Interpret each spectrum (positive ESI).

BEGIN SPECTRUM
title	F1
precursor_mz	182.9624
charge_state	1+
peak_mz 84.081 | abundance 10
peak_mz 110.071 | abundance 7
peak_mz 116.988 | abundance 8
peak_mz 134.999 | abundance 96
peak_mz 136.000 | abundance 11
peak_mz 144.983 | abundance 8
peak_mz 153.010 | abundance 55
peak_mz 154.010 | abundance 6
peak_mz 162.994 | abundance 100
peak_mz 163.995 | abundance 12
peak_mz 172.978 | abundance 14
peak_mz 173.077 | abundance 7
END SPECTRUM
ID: Not annotated. Retention 13 s.

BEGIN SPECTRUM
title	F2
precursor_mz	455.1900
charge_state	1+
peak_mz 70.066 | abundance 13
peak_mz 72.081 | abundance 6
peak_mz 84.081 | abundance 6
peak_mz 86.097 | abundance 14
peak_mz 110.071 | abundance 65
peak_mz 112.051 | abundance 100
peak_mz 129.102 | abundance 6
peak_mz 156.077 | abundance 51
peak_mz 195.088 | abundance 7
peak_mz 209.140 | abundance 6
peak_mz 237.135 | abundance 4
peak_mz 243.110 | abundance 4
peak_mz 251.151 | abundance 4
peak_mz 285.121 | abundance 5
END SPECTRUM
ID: Low-mass fragments fit 156.077 C6H10N3O2+, 112.051 C4H6N3O+, 110.071 C5H8N3+, 86.097 C5H12N+, 84.081 C5H10N+, 72.081 C4H10N+, 70.066 C4H8N+. Often a marker: 110.071 (histidine immonium); isomers are possible. Retention 20 s.

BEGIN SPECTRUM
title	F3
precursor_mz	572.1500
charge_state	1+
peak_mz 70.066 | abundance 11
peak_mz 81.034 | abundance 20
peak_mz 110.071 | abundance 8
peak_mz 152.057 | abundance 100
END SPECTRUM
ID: Tentatively Cc1cn(C2CC(O)C(COP(=O)(O)OC3CC(n4cnc5c(=O)[nH]c(N)nc54)OC3CO)O2)c(=O)[nH]c1=O or a related isomer (C20H26N7O11P, [M+H]+). Likely class: Pyrimidine nucleotides. Estimated probability 0.51. Retention 32 s.
Assigned peaks: m/z 70.066 C4H8N+ | m/z 81.034 C5H5O+ | m/z 110.071 C5H8N3+ | m/z 152.057 C5H6N5O+
Candidates for C20H26N7O11P [M+H]+, with the chance of each: 0.15 Cc1cn(C2CC(O)C(COP(=O)(O)OC3CC(n4cnc5c(=O)[nH]c(N)nc54)OC3CO)O2)c(=O)[nH]c1=O | 0.13 Cc1cn(C2CC(OP(=O)(O)OCC3OC(n4cnc5c(=O)[nH]c(N)nc54)CC3O)C(CO)O2)c(=O)[nH]c1=O | 0.72 none of these

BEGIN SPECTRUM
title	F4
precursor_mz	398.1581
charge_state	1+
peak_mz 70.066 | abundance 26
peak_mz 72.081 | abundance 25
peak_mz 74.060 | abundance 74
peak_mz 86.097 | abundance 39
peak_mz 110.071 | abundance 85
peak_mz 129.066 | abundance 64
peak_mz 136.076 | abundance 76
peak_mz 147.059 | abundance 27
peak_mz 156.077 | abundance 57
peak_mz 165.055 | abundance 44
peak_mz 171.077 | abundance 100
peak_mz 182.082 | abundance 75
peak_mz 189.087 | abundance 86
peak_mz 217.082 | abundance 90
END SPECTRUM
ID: Tentatively Thr-Asp-Tyr, CC(O)C(N)C(=O)NC(CC(=O)O)C(=O)NC(Cc1ccc(O)cc1)C(=O)O or a related isomer (C17H23N3O8, [M+H]+). Likely class: Polypeptides. Estimated probability 0.56. Retention 33 s.
Assigned peaks: m/z 70.066 C4H8N+ | m/z 72.081 C4H10N+ | m/z 74.060 C3H8NO+ | m/z 86.097 C5H12N+ | m/z 110.071 C5H8N3+ | m/z 129.066 C5H9N2O2+ | m/z 136.076 C8H10NO+ | m/z 156.077 C6H10N3O2+ | m/z 165.055 C9H9O3+ | m/z 171.077 C7H11N2O3+ | m/z 182.082 C9H12NO3+ | m/z 189.087 C7H13N2O4+ | m/z 217.082 C8H13N2O5+
Candidates for C17H23N3O8 [M+H]+, with the chance of each: 0.56 Thr-Asp-Tyr, CC(O)C(N)C(=O)NC(CC(=O)O)C(=O)NC(Cc1ccc(O)cc1)C(=O)O | 0.44 none of these

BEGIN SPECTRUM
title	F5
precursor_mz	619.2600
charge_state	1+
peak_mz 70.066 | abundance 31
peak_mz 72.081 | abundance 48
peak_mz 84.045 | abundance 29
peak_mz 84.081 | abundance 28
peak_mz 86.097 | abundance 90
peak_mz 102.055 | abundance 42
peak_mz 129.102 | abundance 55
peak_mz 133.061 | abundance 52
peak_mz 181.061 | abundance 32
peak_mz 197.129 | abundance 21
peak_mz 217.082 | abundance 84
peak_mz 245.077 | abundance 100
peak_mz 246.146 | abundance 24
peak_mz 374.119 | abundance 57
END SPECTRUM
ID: Low-mass fragments fit 102.055 C4H8NO2+, 86.097 C5H12N+, 84.081 C5H10N+, 84.045 C4H6NO+, 72.081 C4H10N+, 70.066 C4H8N+. Often a marker: 86.097 (leucine or isoleucine immonium), 84.081 (lysine or pipecolate immonium), 84.045 (glutamate or glutamine fragment); isomers are possible. Retention 37 s.

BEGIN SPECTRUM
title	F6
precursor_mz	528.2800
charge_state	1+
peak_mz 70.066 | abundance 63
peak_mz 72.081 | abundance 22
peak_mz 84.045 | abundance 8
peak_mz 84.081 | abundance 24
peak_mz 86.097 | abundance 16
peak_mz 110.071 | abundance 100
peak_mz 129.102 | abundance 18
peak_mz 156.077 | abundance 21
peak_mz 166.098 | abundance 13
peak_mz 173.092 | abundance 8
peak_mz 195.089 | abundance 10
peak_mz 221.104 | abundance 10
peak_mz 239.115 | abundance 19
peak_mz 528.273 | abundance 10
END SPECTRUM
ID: Tentative composition C22H38N7O8+. This ion alone may not settle the call. Estimated probability 0.76. Retention 37 s.
Assigned peaks: m/z 70.066 C4H8N+ | m/z 72.081 C4H10N+ | m/z 84.045 C4H6NO+ | m/z 84.081 C5H10N+ | m/z 86.097 C5H12N+ | m/z 110.071 C5H8N3+ | m/z 156.077 C6H10N3O2+ | m/z 166.098 C8H12N3O+ | m/z 173.092 C7H13N2O3+ | m/z 195.089 C8H11N4O2+ | m/z 221.104 C10H13N4O2+ | m/z 239.115 C10H15N4O3+ | m/z 528.273 C22H38N7O8+ (precursor)

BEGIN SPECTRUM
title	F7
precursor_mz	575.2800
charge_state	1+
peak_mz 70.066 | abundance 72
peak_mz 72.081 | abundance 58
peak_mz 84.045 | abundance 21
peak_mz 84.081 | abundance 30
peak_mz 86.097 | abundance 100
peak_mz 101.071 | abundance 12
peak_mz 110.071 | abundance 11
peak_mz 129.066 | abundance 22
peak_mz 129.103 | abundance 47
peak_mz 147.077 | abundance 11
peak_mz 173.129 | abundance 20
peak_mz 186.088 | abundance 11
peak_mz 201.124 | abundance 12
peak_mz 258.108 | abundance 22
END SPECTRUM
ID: Tentative composition C27H39N6O8+. The call may need more than this one scan. Estimated probability 0.61. Retention 40 s.
Assigned peaks: m/z 70.066 C4H8N+ | m/z 72.081 C4H10N+ | m/z 84.045 C4H6NO+ | m/z 84.081 C5H10N+ | m/z 86.097 C5H12N+ | m/z 101.071 C4H9N2O+ | m/z 110.071 C5H8N3+ | m/z 129.066 C5H9N2O2+ | m/z 147.077 C5H11N2O3+ | m/z 173.129 C8H17N2O2+ | m/z 186.088 C7H12N3O3+ | m/z 201.124 C9H17N2O3+ | m/z 258.108 C10H16N3O5+
Candidates for C27H38N6O8 [M+H]+, with the chance of each: 0.10 O=C1CCC(C(=O)NCC(=O)N2CCCC2C(=O)N2CCCC2C(=O)N2CCCC2C(=O)N2CCCC2C(=O)O)N1 (in silico) | 0.90 none of these

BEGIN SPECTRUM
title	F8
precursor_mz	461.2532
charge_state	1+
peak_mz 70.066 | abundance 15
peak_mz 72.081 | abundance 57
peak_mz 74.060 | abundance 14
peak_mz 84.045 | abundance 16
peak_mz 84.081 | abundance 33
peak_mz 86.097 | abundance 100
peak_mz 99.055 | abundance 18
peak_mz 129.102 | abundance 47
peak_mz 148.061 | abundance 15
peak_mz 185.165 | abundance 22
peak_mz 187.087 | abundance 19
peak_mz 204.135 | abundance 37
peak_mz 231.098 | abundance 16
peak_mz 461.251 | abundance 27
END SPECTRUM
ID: Low-mass fragments fit 148.061 C5H10NO4+, 99.055 C4H7N2O+, 86.097 C5H12N+, 84.081 C5H10N+, 84.045 C4H6NO+, 74.060 C3H8NO+, 72.081 C4H10N+, 70.066 C4H8N+. Often a marker: 86.097 (leucine or isoleucine immonium), 84.081 (lysine or pipecolate immonium), 84.045 (glutamate or glutamine fragment); isomers are possible. Retention 40 s.

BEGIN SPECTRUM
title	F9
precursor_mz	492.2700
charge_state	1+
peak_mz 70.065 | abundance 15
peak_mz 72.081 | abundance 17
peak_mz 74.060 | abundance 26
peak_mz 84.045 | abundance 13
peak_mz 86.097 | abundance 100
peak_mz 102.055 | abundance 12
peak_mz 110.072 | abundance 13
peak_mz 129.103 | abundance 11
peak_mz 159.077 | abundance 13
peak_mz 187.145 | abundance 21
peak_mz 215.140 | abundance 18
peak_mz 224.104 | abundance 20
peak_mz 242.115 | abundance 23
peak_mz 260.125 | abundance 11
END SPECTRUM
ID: Low-mass fragments fit 159.077 C6H11N2O3+, 102.055 C4H8NO2+, 86.097 C5H12N+, 84.045 C4H6NO+, 74.060 C3H8NO+, 72.081 C4H10N+, 70.065 C4H8N+. Often a marker: 86.097 (leucine or isoleucine immonium); isomers are possible. Tentative formulas, best first: C25H38N3O7+, score 0.32. Retention 42 s.

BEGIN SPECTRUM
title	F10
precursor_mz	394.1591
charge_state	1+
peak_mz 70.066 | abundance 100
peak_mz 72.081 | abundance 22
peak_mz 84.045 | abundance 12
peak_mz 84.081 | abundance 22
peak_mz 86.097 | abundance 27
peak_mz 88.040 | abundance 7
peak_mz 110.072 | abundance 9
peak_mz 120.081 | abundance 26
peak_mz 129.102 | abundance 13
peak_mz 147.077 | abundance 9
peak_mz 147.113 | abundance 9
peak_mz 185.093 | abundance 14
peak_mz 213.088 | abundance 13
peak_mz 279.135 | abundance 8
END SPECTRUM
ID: Tentatively Asp-Pro-Tyr, NC(CC(=O)O)C(=O)N1CCCC1C(=O)NC(Cc1ccc(O)cc1)C(=O)O or a related isomer (C18H23N3O7, [M+H]+). Estimated probability 0.52. Retention 42 s.
Assigned peaks: m/z 70.066 C4H8N+ | m/z 72.081 C4H10N+ | m/z 84.045 C4H6NO+ | m/z 84.081 C5H10N+ | m/z 86.097 C5H12N+ | m/z 88.040 C3H6NO2+ | m/z 110.072 C5H8N3+ | m/z 120.081 C8H10N+ | m/z 147.077 C5H11N2O3+ | m/z 147.113 C6H15N2O2+ | m/z 185.093 C8H13N2O3+ | m/z 213.088 C9H13N2O4+ | m/z 279.135 C14H19N2O4+
Candidates for C18H23N3O7 [M+H]+, with the chance of each: 0.38 Asp-Pro-Tyr, NC(CC(=O)O)C(=O)N1CCCC1C(=O)NC(Cc1ccc(O)cc1)C(=O)O | 0.03 Asp-Tyr-Pro, NC(CC(=O)O)C(=O)NC(Cc1ccc(O)cc1)C(=O)N1CCCC1C(=O)O | 0.59 none of these

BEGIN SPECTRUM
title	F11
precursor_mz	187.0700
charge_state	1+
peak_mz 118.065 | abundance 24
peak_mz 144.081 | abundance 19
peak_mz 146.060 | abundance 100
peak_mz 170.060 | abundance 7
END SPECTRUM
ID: Low-mass fragments fit 118.065 C8H8N+. Retention 47 s.

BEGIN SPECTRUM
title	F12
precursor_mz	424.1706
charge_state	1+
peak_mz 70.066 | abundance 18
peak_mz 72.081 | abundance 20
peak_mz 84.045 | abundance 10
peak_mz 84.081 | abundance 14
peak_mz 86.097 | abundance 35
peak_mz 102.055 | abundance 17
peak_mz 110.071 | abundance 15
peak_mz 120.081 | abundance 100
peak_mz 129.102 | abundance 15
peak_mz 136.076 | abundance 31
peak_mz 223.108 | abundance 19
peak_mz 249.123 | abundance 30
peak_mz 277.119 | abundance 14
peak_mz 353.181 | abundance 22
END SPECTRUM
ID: Tentatively Phe-Glu-Glu, NC(Cc1ccccc1)C(=O)NC(CCC(=O)O)C(=O)NC(CCC(=O)O)C(=O)O or a related isomer (C19H25N3O8, [M+H]+). Estimated probability 0.52. Retention 48 s.
Assigned peaks: m/z 70.066 C4H8N+ | m/z 72.081 C4H10N+ | m/z 84.045 C4H6NO+ | m/z 84.081 C5H10N+ | m/z 86.097 C5H12N+ | m/z 102.055 C4H8NO2+ | m/z 110.071 C5H8N3+ | m/z 120.081 C8H10N+ | m/z 136.076 C8H10NO+ | m/z 223.108 C11H15N2O3+ | m/z 249.123 C13H17N2O3+ | m/z 277.119 C14H17N2O4+
Candidates for C19H25N3O8 [M+H]+, with the chance of each: 0.39 Phe-Glu-Glu, NC(Cc1ccccc1)C(=O)NC(CCC(=O)O)C(=O)NC(CCC(=O)O)C(=O)O | 0.09 Glu-Phe-Glu, NC(CCC(=O)O)C(=O)NC(Cc1ccccc1)C(=O)NC(CCC(=O)O)C(=O)O | 0.52 none of these

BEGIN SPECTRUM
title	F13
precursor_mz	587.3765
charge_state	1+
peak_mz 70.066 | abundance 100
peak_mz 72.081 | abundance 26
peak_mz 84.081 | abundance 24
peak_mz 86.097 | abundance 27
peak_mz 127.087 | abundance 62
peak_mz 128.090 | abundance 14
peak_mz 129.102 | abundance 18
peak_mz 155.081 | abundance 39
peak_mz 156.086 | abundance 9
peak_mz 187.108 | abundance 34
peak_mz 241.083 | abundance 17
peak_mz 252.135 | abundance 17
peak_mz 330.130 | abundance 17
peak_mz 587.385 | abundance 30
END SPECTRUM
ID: Tentative formulas, best first: C27H51N6O8+, score 0.77. The first would be C27H50N6O8 as [M+H]+. If C27H51N6O8+: fragment formulas: 330.130 C13H20N3O7+, 252.135 C12H18N3O3+, 187.108 C8H15N2O3+, 155.081 C7H11N2O2+, 127.087 C6H11N2O+, 86.097 C5H12N+, 84.081 C5H10N+, 72.081 C4H10N+, 70.066 C4H8N+. Retention 51 s.

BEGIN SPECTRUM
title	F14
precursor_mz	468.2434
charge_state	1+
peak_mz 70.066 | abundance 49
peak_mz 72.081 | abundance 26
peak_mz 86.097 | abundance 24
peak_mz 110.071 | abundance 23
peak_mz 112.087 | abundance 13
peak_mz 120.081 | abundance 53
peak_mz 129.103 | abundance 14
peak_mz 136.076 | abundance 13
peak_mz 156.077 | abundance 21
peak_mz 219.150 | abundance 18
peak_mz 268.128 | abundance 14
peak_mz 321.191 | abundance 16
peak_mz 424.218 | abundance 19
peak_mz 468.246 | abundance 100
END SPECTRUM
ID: Tentative composition C21H34N5O7+. This ion alone may not settle the call. Estimated probability 0.66. Retention 52 s.
Assigned peaks: m/z 70.066 C4H8N+ | m/z 72.081 C4H10N+ | m/z 86.097 C5H12N+ | m/z 110.071 C5H8N3+ | m/z 112.087 C5H10N3+ | m/z 120.081 C8H10N+ | m/z 136.076 C8H10NO+ | m/z 156.077 C6H10N3O2+ | m/z 219.150 C13H19N2O+ | m/z 321.191 C15H29O7+ | m/z 424.218 C19H30N5O6+ | m/z 468.246 C21H34N5O7+ (precursor)

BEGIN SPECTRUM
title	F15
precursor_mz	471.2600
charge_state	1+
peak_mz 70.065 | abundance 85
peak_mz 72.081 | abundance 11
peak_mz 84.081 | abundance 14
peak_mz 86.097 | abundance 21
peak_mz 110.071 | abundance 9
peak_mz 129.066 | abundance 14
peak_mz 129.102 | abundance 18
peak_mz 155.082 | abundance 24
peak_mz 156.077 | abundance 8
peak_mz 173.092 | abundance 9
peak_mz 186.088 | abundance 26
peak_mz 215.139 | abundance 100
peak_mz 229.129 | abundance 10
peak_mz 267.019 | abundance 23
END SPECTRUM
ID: Low-mass fragments fit 173.092 C7H13N2O3+, 156.077 C6H10N3O2+, 155.082 C7H11N2O2+, 129.066 C5H9N2O2+, 110.071 C5H8N3+, 86.097 C5H12N+, 84.081 C5H10N+, 72.081 C4H10N+, 70.065 C4H8N+. Often a marker: 86.097 (leucine or isoleucine immonium), 70.065 (proline immonium); isomers are possible. Tentative formulas, best first: C25H35N4O5+, score 0.14. Retention 52 s.

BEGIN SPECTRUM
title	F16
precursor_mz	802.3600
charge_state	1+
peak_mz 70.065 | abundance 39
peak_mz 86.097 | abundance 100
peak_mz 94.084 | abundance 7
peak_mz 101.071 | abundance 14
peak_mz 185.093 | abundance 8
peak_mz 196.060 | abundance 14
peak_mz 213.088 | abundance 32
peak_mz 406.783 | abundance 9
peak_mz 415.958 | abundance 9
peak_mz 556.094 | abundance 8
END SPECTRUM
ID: Tentative composition C32H52N9O15+. This scan alone may not settle the call. Estimated probability 0.71. Retention 52 s.
Assigned peaks: m/z 70.065 C4H8N+ | m/z 86.097 C5H12N+ | m/z 101.071 C4H9N2O+ | m/z 185.093 C8H13N2O3+ | m/z 196.060 C9H10NO4+ | m/z 213.088 C9H13N2O4+
Candidates for C32H51N9O15 [M+H]+, with the chance of each: 0.11 CCC(C)C(NC(=O)C1CCCN1C(=O)C(N)CC(=O)O)C(=O)NC(CCC(N)=O)C(=O)NC(CC(N)=O)C(=O)NC(C(=O)NC(CC(=O)O)C(=O)O)C(C)O (in silico) | 0.89 none of these

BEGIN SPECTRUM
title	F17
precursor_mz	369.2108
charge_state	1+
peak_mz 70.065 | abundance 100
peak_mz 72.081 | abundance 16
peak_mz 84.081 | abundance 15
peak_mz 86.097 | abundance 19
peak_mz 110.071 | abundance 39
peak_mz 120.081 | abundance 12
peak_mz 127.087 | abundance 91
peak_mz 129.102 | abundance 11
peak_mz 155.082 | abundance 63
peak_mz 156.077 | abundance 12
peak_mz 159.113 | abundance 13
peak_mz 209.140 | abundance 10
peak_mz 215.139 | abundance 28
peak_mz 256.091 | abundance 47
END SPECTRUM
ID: Low-mass fragments fit 159.113 C7H15N2O2+, 156.077 C6H10N3O2+, 155.082 C7H11N2O2+, 127.087 C6H11N2O+, 120.081 C8H10N+, 110.071 C5H8N3+, 86.097 C5H12N+, 84.081 C5H10N+, 72.081 C4H10N+, 70.065 C4H8N+. Often a marker: 110.071 (histidine immonium), 86.097 (leucine or isoleucine immonium), 84.081 (lysine or pipecolate immonium); isomers are possible. Retention 53 s.

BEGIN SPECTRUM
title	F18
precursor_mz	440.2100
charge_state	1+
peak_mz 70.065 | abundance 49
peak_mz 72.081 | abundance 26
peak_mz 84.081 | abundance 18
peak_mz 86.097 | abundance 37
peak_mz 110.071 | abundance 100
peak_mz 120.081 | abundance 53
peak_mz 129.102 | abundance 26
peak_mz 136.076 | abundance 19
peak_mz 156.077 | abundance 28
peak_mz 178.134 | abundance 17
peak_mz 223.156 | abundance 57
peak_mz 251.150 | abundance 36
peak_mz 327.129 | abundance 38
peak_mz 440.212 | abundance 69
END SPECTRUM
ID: Low-mass fragments fit 156.077 C6H10N3O2+, 136.076 C8H10NO+, 120.081 C8H10N+, 110.071 C5H8N3+, 86.097 C5H12N+, 84.081 C5H10N+, 72.081 C4H10N+, 70.065 C4H8N+. Often a marker: 136.076 (tyrosine immonium), 120.081 (phenylalanine immonium), 110.071 (histidine immonium); isomers are possible. Retention 53 s.

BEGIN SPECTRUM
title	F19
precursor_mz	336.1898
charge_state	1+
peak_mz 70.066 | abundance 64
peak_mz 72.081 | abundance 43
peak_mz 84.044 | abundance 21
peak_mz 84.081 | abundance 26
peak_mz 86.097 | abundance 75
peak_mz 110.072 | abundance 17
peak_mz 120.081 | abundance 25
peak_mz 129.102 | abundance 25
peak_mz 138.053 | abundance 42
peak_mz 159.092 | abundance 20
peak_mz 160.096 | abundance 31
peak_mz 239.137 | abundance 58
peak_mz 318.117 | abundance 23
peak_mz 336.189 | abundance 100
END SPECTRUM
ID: Tentative composition C15H27N3NaO4+. This ion alone may not settle the call. Estimated probability 0.69. Retention 54 s.
Assigned peaks: m/z 70.066 C4H8N+ | m/z 72.081 C4H10N+ | m/z 84.044 C4H6NO+ | m/z 84.081 C5H10N+ | m/z 86.097 C5H12N+ | m/z 110.072 C5H8N3+ | m/z 120.081 C8H10N+ | m/z 138.053 C5H9NNaO2+ | m/z 159.092 C10H11N2+ | m/z 239.137 C10H20N2NaO3+ | m/z 336.189 C15H27N3NaO4+ (precursor)

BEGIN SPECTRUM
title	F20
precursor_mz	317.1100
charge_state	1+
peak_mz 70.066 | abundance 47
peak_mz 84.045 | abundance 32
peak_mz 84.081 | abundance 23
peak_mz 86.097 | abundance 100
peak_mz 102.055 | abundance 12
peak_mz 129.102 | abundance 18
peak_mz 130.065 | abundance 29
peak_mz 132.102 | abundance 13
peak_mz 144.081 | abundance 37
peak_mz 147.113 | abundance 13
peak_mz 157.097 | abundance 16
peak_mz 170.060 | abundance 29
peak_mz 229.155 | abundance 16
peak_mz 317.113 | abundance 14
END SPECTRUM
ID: Tentative composition C14H18N2NaO5+. This scan alone may not settle the call. Estimated probability 0.68. Retention 56 s.
Assigned peaks: m/z 70.066 C4H8N+ | m/z 84.045 C4H6NO+ | m/z 84.081 C5H10N+ | m/z 86.097 C5H12N+ | m/z 102.055 C4H8NO2+ | m/z 130.065 C9H8N+ | m/z 132.102 C6H14NO2+ | m/z 144.081 C10H10N+ | m/z 147.113 C6H15N2O2+ | m/z 157.097 C7H13N2O2+ | m/z 170.060 C11H8NO+ | m/z 317.113 C14H18N2NaO5+ (precursor)
Candidates for C14H18N2O5 [M+Na]+, with the chance of each: 0.21 Glutamylphenylalanine, NC(CCC(=O)NC(Cc1ccccc1)C(=O)O)C(=O)O | 0.03 4-amino-4-[(1-carboxy-2-phenylethyl)carbamoyl]butanoic acid, NC(CCC(=O)O)C(=O)NC(Cc1ccccc1)C(=O)O | 0.76 none of these

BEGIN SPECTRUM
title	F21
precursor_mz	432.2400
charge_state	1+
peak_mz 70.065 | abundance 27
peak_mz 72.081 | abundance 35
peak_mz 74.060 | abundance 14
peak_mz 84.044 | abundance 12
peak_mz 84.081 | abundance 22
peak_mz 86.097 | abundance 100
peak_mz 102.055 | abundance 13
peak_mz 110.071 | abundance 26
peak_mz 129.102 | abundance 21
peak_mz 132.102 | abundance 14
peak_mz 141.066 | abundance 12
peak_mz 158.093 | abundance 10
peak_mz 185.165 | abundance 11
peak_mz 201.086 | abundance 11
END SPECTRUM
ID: Low-mass fragments fit 158.093 C6H12N3O2+, 141.066 C6H9N2O2+, 132.102 C6H14NO2+, 110.071 C5H8N3+, 102.055 C4H8NO2+, 86.097 C5H12N+, 84.081 C5H10N+, 84.044 C4H6NO+, 74.060 C3H8NO+, 72.081 C4H10N+, 70.065 C4H8N+. Often a marker: 110.071 (histidine immonium), 86.097 (leucine or isoleucine immonium), 84.081 (lysine or pipecolate immonium); isomers are possible. Retention 56 s.

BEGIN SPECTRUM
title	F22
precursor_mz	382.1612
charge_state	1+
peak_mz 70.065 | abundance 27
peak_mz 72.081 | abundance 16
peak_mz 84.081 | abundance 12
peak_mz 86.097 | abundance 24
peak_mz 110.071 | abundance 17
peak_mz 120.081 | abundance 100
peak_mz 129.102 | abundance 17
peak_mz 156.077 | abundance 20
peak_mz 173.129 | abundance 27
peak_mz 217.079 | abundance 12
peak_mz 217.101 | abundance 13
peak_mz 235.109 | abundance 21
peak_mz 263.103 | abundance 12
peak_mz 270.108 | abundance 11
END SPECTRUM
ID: Tentatively Phe-Asp-Thr, CC(O)C(NC(=O)C(CC(=O)O)NC(=O)C(N)Cc1ccccc1)C(=O)O or a related isomer (C17H23N3O7, [M+H]+). Likely class: Polypeptides. Estimated probability 0.52. Retention 56 s.
Assigned peaks: m/z 70.065 C4H8N+ | m/z 72.081 C4H10N+ | m/z 84.081 C5H10N+ | m/z 86.097 C5H12N+ | m/z 110.071 C5H8N3+ | m/z 120.081 C8H10N+ | m/z 156.077 C6H10N3O2+ | m/z 173.129 C8H17N2O2+ | m/z 235.109 C12H15N2O3+ | m/z 263.103 C13H15N2O4+ | m/z 270.108 C11H16N3O5+
Candidates for C17H23N3O7 [M+H]+, with the chance of each: 0.41 Phe-Asp-Thr, CC(O)C(NC(=O)C(CC(=O)O)NC(=O)C(N)Cc1ccccc1)C(=O)O | 0.05 Phe-Ser-Glu, NC(Cc1ccccc1)C(=O)NC(CO)C(=O)NC(CCC(=O)O)C(=O)O | 0.03 Ser-Phe-Glu, NC(CO)C(=O)NC(Cc1ccccc1)C(=O)NC(CCC(=O)O)C(=O)O | 0.51 none of these

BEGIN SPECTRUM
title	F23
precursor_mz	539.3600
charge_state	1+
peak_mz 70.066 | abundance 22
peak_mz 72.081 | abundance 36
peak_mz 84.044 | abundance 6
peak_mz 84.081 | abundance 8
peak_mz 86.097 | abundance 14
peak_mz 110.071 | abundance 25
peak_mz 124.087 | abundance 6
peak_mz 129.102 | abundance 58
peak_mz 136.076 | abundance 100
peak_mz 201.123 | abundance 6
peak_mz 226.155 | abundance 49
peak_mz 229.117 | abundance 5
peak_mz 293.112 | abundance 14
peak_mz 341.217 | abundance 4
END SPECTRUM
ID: Low-mass fragments fit 136.076 C8H10NO+, 124.087 C6H10N3+, 110.071 C5H8N3+, 86.097 C5H12N+, 84.081 C5H10N+, 84.044 C4H6NO+, 72.081 C4H10N+, 70.066 C4H8N+. Often a marker: 136.076 (tyrosine immonium), 110.071 (histidine immonium), 70.066 (proline immonium); isomers are possible. Retention 58 s.

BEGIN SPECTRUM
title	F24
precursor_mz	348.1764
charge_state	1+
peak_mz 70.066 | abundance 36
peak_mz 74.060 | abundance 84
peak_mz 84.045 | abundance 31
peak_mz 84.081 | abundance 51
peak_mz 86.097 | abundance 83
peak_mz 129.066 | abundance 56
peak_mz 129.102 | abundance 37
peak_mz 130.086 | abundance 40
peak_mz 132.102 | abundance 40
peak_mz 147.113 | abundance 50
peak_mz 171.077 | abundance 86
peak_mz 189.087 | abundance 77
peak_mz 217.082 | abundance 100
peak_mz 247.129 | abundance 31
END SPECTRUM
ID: Tentatively Thr-Asp-Ile, CCC(C)C(NC(=O)C(CC(=O)O)NC(=O)C(N)C(C)O)C(=O)O or a related isomer (C14H25N3O7, [M+H]+). Estimated probability 0.52. Retention 58 s.
Assigned peaks: m/z 70.066 C4H8N+ | m/z 74.060 C3H8NO+ | m/z 84.045 C4H6NO+ | m/z 84.081 C5H10N+ | m/z 86.097 C5H12N+ | m/z 129.066 C5H9N2O2+ | m/z 130.086 C6H12NO2+ | m/z 132.102 C6H14NO2+ | m/z 147.113 C6H15N2O2+ | m/z 171.077 C7H11N2O3+ | m/z 189.087 C7H13N2O4+ | m/z 217.082 C8H13N2O5+ | m/z 247.129 C10H19N2O5+
Candidates for C14H25N3O7 [M+H]+, with the chance of each: 0.29 Thr-Asp-Ile, CCC(C)C(NC(=O)C(CC(=O)O)NC(=O)C(N)C(C)O)C(=O)O | 0.10 Thr-Asp-Leu, CC(C)CC(NC(=O)C(CC(=O)O)NC(=O)C(N)C(C)O)C(=O)O | 0.61 none of these

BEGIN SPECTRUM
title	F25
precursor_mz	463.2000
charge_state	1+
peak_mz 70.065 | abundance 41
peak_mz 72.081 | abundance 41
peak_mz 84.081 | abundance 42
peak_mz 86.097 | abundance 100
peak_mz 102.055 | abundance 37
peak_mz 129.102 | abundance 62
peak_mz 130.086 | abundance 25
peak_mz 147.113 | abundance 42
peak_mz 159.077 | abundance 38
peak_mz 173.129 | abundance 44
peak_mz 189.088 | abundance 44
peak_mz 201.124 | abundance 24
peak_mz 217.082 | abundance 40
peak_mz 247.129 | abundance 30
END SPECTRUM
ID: Low-mass fragments fit 173.129 C8H17N2O2+, 159.077 C6H11N2O3+, 147.113 C6H15N2O2+, 130.086 C6H12NO2+, 102.055 C4H8NO2+, 86.097 C5H12N+, 84.081 C5H10N+, 72.081 C4H10N+, 70.065 C4H8N+. Often a marker: 86.097 (leucine or isoleucine immonium), 84.081 (lysine or pipecolate immonium), 70.065 (proline immonium); isomers are possible. Retention 60 s.

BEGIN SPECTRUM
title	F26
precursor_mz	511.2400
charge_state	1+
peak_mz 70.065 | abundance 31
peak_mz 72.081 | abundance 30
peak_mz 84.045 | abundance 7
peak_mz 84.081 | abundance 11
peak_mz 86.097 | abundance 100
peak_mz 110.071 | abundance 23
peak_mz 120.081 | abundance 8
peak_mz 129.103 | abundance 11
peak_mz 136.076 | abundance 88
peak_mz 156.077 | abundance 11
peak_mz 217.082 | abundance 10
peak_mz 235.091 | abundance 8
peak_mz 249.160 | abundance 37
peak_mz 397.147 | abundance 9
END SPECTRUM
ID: Likely formula C23H34N4O9 ([M+H]+, ion C23H35N4O9+). Likely class: Polypeptides. Estimated probability 0.74. Retention 62 s.
Assigned peaks: m/z 70.065 C4H8N+ | m/z 72.081 C4H10N+ | m/z 84.045 C4H6NO+ | m/z 84.081 C5H10N+ | m/z 86.097 C5H12N+ | m/z 110.071 C5H8N3+ | m/z 120.081 C8H10N+ | m/z 136.076 C8H10NO+ | m/z 156.077 C6H10N3O2+ | m/z 217.082 C8H13N2O5+ | m/z 249.160 C14H21N2O2+

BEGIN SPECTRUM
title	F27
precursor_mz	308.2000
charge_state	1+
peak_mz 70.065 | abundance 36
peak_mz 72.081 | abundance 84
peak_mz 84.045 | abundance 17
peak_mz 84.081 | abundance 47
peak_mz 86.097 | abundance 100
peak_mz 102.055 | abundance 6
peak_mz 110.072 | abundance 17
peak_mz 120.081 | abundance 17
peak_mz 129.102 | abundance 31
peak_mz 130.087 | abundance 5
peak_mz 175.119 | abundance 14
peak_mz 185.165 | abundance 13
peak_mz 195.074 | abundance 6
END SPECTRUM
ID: Low-mass fragments fit 130.087 C6H12NO2+, 120.081 C8H10N+, 102.055 C4H8NO2+, 86.097 C5H12N+, 84.081 C5H10N+, 84.045 C4H6NO+, 72.081 C4H10N+, 70.065 C4H8N+. Often a marker: 120.081 (phenylalanine immonium), 86.097 (leucine or isoleucine immonium), 84.081 (lysine or pipecolate immonium); isomers are possible. Tentative formulas, best first: C21H26NO+, score 0.26. Retention 67 s.

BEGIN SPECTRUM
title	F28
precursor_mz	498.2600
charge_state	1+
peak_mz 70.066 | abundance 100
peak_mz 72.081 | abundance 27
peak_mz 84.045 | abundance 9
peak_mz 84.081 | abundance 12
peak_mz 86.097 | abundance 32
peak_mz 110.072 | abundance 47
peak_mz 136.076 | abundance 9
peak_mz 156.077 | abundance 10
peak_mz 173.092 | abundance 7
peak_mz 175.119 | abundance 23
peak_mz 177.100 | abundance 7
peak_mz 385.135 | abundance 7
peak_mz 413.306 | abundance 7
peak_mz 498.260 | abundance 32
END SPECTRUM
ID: Low-mass fragments fit 173.092 C7H13N2O3+, 156.077 C6H10N3O2+, 110.072 C5H8N3+, 86.097 C5H12N+, 84.081 C5H10N+, 84.045 C4H6NO+, 72.081 C4H10N+, 70.066 C4H8N+. Often a marker: 110.072 (histidine immonium), 86.097 (leucine or isoleucine immonium), 70.066 (proline immonium); isomers are possible. Tentative formulas, best first: C27H36N3O6+, score 0.11. Retention 69 s.

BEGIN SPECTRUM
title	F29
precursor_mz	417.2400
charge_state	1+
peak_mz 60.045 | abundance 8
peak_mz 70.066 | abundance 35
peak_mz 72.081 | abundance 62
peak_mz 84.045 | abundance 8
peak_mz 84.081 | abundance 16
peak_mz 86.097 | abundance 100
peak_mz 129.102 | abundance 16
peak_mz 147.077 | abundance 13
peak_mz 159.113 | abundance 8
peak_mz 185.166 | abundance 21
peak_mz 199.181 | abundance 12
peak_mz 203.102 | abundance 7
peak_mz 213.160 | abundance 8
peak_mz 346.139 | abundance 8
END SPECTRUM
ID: Low-mass fragments fit 159.113 C7H15N2O2+, 147.077 C5H11N2O3+, 86.097 C5H12N+, 84.081 C5H10N+, 84.045 C4H6NO+, 72.081 C4H10N+, 70.066 C4H8N+, 60.045 C2H6NO+. Often a marker: 86.097 (leucine or isoleucine immonium), 84.081 (lysine or pipecolate immonium), 70.066 (proline immonium); isomers are possible. Tentative formulas, best first: C23H33N2O5+, score 0.10. Retention 75 s.

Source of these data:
Source: Mus musculus
Mass spectrometer: Q Exactive
Material: jejunum
Extract: methanol-water (1:1)
Method: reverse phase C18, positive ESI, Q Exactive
Dataset: ABX 3D Mouse Plates 1-16
MassIVE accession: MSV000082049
